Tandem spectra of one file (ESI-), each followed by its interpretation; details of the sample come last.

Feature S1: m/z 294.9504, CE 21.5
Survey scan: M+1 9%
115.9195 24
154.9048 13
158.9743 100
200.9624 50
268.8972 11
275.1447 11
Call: Reads as inorganic or metal-containing ion. Estimated probability 0.80. tR 21.3 min.

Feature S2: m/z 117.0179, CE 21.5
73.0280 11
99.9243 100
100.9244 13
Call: Reads as inorganic or metal-containing ion. Estimated probability 0.80. The spectrum may be mixed. tR 21.3 min.

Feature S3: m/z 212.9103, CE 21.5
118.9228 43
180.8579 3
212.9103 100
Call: Reads as inorganic or metal-containing ion. Estimated probability 0.80. tR 21.3 min.

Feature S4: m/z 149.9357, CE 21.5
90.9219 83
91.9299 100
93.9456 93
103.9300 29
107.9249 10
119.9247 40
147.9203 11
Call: Reads as inorganic or metal-containing ion. Estimated probability 0.80. tR 21.3 min.

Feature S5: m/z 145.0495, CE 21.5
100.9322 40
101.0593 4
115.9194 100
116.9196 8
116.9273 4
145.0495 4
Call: Reads as inorganic or metal-containing ion. Estimated probability 0.80. The spectrum may be mixed. tR 21.3 min.

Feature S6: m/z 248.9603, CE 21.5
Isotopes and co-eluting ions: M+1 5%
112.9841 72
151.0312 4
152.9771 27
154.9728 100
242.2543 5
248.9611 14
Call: Reads as inorganic or metal-containing ion. Estimated probability 0.80. tR 21.3 min.

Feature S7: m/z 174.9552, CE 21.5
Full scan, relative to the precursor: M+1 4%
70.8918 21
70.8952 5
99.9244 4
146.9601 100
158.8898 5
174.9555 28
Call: Reads as inorganic or metal-containing ion. A better scan would help confirm this. Estimated probability 0.78. tR 21.3 min.

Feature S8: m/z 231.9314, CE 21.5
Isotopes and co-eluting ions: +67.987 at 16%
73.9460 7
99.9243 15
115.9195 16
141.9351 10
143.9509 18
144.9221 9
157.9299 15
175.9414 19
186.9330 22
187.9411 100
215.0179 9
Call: Reads as inorganic or metal-containing ion. Estimated probability 0.80. tR 21.3 min.

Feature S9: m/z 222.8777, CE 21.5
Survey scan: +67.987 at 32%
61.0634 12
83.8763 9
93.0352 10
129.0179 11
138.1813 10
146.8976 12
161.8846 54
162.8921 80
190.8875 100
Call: Reads as inorganic or metal-containing ion. Estimated probability 0.80. tR 21.3 min.

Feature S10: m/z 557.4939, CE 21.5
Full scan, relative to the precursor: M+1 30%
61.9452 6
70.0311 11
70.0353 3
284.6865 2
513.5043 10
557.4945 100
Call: Precursor loses CO2 to 513.5043. Tentative composition C37H65O3-. tR 21.3 min.

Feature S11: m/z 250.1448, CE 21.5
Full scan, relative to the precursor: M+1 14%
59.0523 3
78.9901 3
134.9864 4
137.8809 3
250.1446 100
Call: Reads as inorganic or metal-containing ion. A better scan would help confirm this. Estimated probability 0.78. tR 21.3 min.

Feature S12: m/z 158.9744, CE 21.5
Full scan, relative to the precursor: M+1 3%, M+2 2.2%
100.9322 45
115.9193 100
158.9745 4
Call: Reads as inorganic or metal-containing ion. Estimated probability 0.80. tR 21.3 min.

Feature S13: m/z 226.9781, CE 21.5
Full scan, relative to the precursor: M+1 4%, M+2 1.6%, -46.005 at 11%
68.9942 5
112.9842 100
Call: Reads as inorganic or metal-containing ion. Estimated probability 0.65. tR 21.4 min.

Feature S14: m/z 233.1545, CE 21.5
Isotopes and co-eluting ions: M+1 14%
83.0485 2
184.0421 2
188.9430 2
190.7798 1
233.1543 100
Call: Reads as inorganic or metal-containing ion. A better scan would help confirm this. Estimated probability 0.78. tR 21.4 min.

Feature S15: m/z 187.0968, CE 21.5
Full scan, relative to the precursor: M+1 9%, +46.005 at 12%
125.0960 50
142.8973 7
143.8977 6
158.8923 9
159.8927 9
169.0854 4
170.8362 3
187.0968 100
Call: Reads as inorganic or metal-containing ion. A better scan would help confirm this. Estimated probability 0.78. tR 21.4 min.

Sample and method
Sample origin: Solanum lycopersicum
Mass spectrometer: Thermo Q Exactive Plus Orbitrap
Strain: Moneymaker
Extract: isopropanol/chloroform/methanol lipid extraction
Treatment: hypoxia (48 h waterlogging)
Material: roots
Method: C30 reversed phase, negative mode
Data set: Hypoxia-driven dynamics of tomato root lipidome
